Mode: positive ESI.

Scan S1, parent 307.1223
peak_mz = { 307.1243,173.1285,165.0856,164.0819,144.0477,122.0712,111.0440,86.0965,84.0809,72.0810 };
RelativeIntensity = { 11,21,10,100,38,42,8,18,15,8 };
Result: C14H19N4O2S+; most likely C14H19N4O2S as [M]+. No structure assigned. Estimated probability 0.86. RT = 0.4 min.
Structure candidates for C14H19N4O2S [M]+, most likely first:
  CC(=O)Nc1nc(C)ncc1C[n+]1csc(CCO)c1C (in silico) (0.16)
  CC(=O)OCCc1sc[n+](Cc2cnc(C)nc2N)c1C (0.08)
  CC(=O)Nc1ccc(C[n+]2csc(CCO)c2C)c(N)n1 (0.05)
  none of these (0.71)
Peak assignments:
  307.1243: C14H19N4O2S+ (precursor)
  164.0819: C8H10N3O+
  144.0477: C6H10NOS+
  122.0712: C6H8N3+
  111.0440: C6H7O2+
  86.0965: C5H12N+
  84.0809: C5H10N+
  72.0810: C4H10N+

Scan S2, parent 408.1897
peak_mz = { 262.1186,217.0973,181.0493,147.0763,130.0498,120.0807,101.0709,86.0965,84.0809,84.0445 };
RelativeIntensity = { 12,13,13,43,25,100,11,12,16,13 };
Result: [M+H]+ of C18H25N5O6; probably Phe-Asn-Gln, NC(=O)CCC(NC(=O)C(CC(N)=O)NC(=O)C(N)Cc1ccccc1)C(=O)O or a near isomer. Class: Polypeptides. Estimated probability 0.75. RT = 0.5 min.
Structure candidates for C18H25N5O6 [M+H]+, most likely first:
  Phe-Asn-Gln, NC(=O)CCC(NC(=O)C(CC(N)=O)NC(=O)C(N)Cc1ccccc1)C(=O)O (0.75)
  none of these (0.25)
Peak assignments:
  262.1186: C13H16N3O3+
  217.0973: C12H13N2O2+
  181.0493: C9H9O4+
  147.0763: C5H11N2O3+
  130.0498: C5H8NO3+
  120.0807: C8H10N+
  101.0709: C4H9N2O+
  86.0965: C5H12N+
  84.0809: C5H10N+
  84.0445: C4H6NO+

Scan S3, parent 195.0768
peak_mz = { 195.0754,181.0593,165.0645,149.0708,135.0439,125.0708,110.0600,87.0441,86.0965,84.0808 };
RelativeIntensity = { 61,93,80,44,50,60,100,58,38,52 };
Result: C9H11N2O3+; most likely C9H10N2O3 as [M+H]+. No structure assigned. Estimated probability 0.85. RT = 0.5 min.
Structure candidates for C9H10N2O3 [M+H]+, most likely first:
  4-Aminohippuric acid, Nc1ccc(C(=O)NCC(=O)O)cc1 (0.17)
  2-amino-3-(4H-furo[3,2-b]pyrrol-6-yl)propanoic acid, NC(Cc1c[nH]c2ccoc12)C(=O)O (0.03)
  none of these (0.80)
Peak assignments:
  195.0754: C9H11N2O3+ (precursor)
  149.0708: C8H9N2O+ (loss of CH2O2)
  135.0439: C8H7O2+ (loss of CH4N2O)
  125.0708: C6H9N2O+ (loss of C3H2O2)
  110.0600: C6H8NO+ (loss of C3H3NO2)
  87.0441: C4H7O2+

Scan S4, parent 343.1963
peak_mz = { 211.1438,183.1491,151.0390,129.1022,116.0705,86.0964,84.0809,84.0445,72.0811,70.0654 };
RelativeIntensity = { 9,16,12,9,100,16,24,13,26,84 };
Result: C15H27N4O5+; most likely C15H26N4O5 as [M+H]+. No structure assigned. This scan alone may not settle the call. Estimated probability 0.90. RT = 0.5 min.
Peak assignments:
  211.1438: C11H19N2O2+
  183.1491: C10H19N2O+
  151.0390: C8H7O3+
  129.1022: C6H13N2O+
  116.0705: C5H10NO2+
  86.0964: C5H12N+
  84.0809: C5H10N+
  84.0445: C4H6NO+
  72.0811: C4H10N+
  70.0654: C4H8N+

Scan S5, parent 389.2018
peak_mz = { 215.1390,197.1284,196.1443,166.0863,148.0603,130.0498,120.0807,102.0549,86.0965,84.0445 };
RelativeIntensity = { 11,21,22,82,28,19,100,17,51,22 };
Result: Tentatively Leu-Glu-Gln, CC(C)CC(N)C(=O)NC(CCC(=O)O)C(=O)NC(CCC(N)=O)C(=O)O or a related isomer (C16H28N4O7, [M+H]+). Estimated probability 0.51. RT = 0.5 min.
Peak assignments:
  215.1390: C10H19N2O3+
  197.1284: C10H17N2O2+
  196.1443: C10H18N3O+
  166.0863: C9H12NO2+
  148.0603: C5H10NO4+
  130.0498: C5H8NO3+
  120.0807: C8H10N+
  102.0549: C4H8NO2+
  86.0965: C5H12N+
  84.0445: C4H6NO+

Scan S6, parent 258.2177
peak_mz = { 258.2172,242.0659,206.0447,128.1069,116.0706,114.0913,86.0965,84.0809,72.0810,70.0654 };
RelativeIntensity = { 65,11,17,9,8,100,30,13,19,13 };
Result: C13H28N3O2+; most likely C13H27N3O2 as [M+H]+. No structure assigned. Estimated probability 0.83. RT = 0.5 min.
Structure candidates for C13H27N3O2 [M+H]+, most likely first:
  N-[4-[3-(propanoylamino)propylamino]butyl]propanamide, CCC(=O)NCCCCNCCCNC(=O)CC (0.25)
  CCCC(=O)NCCCNCCCCNC(C)=O (in silico) (0.03)
  none of these (0.72)
Peak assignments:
  258.2172: C13H28N3O2+ (precursor)
  128.1069: C7H14NO+
  116.0706: C5H10NO2+
  114.0913: C6H12NO+
  86.0965: C5H12N+
  84.0809: C5H10N+
  72.0810: C4H10N+
  70.0654: C4H8N+

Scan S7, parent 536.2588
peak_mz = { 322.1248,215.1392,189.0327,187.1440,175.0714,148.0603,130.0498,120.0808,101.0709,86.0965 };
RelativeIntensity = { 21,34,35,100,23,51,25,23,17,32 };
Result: Low-mass fragments fit 130.0498 C5H8NO3+, 120.0808 C8H10N+, 101.0709 C4H9N2O+, 86.0965 C5H12N+. Possible markers: 120.0808 (phenylalanine immonium), 86.0965 (leucine or isoleucine immonium). Formula: undetermined. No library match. RT = 0.5 min

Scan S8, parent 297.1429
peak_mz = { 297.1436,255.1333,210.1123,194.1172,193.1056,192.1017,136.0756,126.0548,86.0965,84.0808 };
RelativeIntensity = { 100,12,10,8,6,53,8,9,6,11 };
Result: C14H21N2O5+; most likely C14H20N2O5 as [M+H]+. No structure assigned. This scan alone may not settle the call. Estimated probability 0.89. RT = 0.5 min.
Structure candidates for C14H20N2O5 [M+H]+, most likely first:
  CC(=O)NC(CCCCn1cc(O)c(=O)cc1C)C(=O)O (in silico) (0.06)
  CC(=O)NC(CCCCn1ccc(=O)c(O)c1C)C(=O)O (in silico) (0.04)
  CC(=O)NC(CCCCNCC(=O)c1ccco1)C(=O)O (in silico) (0.03)
  none of these (0.87)
Peak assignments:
  297.1436: C14H21N2O5+ (precursor)
  255.1333: C12H19N2O4+ (loss of C2H2O)
  210.1123: C11H16NO3+ (loss of C3H5NO2)
  194.1172: C11H16NO2+
  192.1017: C11H14NO2+
  136.0756: C8H10NO+
  126.0548: C6H8NO2+
  86.0965: C5H12N+
  84.0808: C5H10N+

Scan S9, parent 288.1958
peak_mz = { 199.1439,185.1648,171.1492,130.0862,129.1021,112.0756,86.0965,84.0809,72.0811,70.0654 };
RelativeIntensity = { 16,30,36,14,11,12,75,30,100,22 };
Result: Low-mass fragments fit 86.0965 C5H12N+, 84.0809 C5H10N+, 72.0811 C4H10N+, 70.0654 C4H8N+. Possible markers: 86.0965 (leucine or isoleucine immonium), 84.0809 (lysine or pipecolate immonium), 70.0654 (proline immonium). Formula: undetermined. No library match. RT = 0.6 min

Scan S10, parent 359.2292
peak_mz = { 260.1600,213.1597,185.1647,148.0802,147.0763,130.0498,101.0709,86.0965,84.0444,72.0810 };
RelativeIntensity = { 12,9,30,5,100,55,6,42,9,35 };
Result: C16H31N4O5+; most likely C16H30N4O5 as [M+H]+. No structure assigned. Estimated probability 0.99. RT = 0.6 min.
Structure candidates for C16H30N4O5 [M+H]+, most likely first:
  Val-Leu-Gln, CC(C)CC(NC(=O)C(N)C(C)C)C(=O)NC(CCC(N)=O)C(=O)O (0.21)
  Val-Ile-Gln, CCC(C)C(NC(=O)C(N)C(C)C)C(=O)NC(CCC(N)=O)C(=O)O (0.12)
  none of these (0.67)
Peak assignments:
  260.1600: C11H22N3O4+ (loss of C5H9NO)
  213.1597: C11H21N2O2+
  185.1647: C10H21N2O+
  147.0763: C5H11N2O3+
  130.0498: C5H8NO3+
  101.0709: C4H9N2O+
  86.0965: C5H12N+
  84.0444: C4H6NO+
  72.0810: C4H10N+

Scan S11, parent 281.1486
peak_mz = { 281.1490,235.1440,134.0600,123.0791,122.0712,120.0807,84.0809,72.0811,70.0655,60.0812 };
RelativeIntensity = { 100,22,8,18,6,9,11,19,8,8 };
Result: Ion formula C14H21N2O4+; adduct and structure open. Estimated probability 0.98. RT = 0.6 min.
Structure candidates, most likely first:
  C[N+](C)(C)CC(=O)NC(Cc1ccc(O)cc1)C(=O)O as [M]+ (0.30)
  Val-Tyr, CC(C)C(N)C(=O)NC(Cc1ccc(O)cc1)C(=O)O as [M+H]+ (0.09)
  none of these (0.61)
Peak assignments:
  281.1490: C14H21N2O4+ (precursor)
  235.1440: C13H19N2O2+ (loss of CH2O2)
  134.0600: C8H8NO+
  120.0807: C8H10N+
  84.0809: C5H10N+
  72.0811: C4H10N+
  70.0655: C4H8N+
  60.0812: C3H10N+

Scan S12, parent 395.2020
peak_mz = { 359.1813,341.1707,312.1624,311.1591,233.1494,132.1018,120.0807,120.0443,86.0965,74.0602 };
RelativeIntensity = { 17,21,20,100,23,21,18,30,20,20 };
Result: C16H31N2O9+; most likely C16H30N2O9 as [M+H]+. No structure assigned. Estimated probability 0.85. RT = 0.6 min.
Peak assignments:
  359.1813: C16H27N2O7+ (loss of 2 H2O)
  341.1707: C16H25N2O6+ (loss of 3 H2O)
  311.1591: C15H23N2O5+ (loss of CH8O4)
  233.1494: C10H21N2O4+
  132.1018: C6H14NO2+
  120.0807: C8H10N+
  120.0443: C7H6NO+
  86.0965: C5H12N+
  74.0602: C3H8NO+

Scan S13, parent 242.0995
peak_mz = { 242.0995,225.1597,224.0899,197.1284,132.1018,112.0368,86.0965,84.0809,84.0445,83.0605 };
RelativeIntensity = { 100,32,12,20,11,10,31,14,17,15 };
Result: Ion formula C9H17NNaO5+; adduct and structure open. RT = 0.6 min

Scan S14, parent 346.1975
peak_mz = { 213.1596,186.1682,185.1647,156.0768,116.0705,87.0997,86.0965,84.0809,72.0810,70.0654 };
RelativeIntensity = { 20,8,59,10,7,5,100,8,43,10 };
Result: C15H28N3O6+; most likely C15H27N3O6 as [M+H]+. No structure assigned. Estimated probability 0.96. RT = 0.6 min.
Structure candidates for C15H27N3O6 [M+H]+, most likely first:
  Val-Leu-Asp, CC(C)CC(NC(=O)C(N)C(C)C)C(=O)NC(CC(=O)O)C(=O)O (0.11)
  Val-Ile-Asp, CCC(C)C(NC(=O)C(N)C(C)C)C(=O)NC(CC(=O)O)C(=O)O (0.05)
  Leu-Val-Asp, CC(C)CC(N)C(=O)NC(C(=O)NC(CC(=O)O)C(=O)O)C(C)C (0.03)
  none of these (0.81)
Peak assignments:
  213.1596: C11H21N2O2+
  185.1647: C10H21N2O+
  156.0768: C6H10N3O2+
  116.0705: C5H10NO2+
  86.0965: C5H12N+
  84.0809: C5H10N+
  72.0810: C4H10N+
  70.0654: C4H8N+

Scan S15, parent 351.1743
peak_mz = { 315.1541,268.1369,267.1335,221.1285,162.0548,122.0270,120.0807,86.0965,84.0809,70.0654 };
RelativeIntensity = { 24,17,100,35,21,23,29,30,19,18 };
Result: Tentative composition C14H27N2O8+. Estimated probability 0.69. RT = 0.6 min.
Peak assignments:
  315.1541: C14H23N2O6+ (loss of 2 H2O)
  267.1335: C13H19N2O4+ (loss of CH8O4)
  221.1285: C12H17N2O2+
  162.0548: C9H8NO2+
  120.0807: C8H10N+
  86.0965: C5H12N+
  84.0809: C5H10N+
  70.0654: C4H8N+

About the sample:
Species: Mus musculus
Instrument: Q Exactive
Preparation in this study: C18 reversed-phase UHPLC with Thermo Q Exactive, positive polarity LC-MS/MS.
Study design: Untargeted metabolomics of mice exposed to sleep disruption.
Treatment: sleep disruption (group not specified)
Strain: C57BL/6N
Method: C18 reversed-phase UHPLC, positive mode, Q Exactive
Title: ONR MouseStudy
Keywords: Sleep disruption
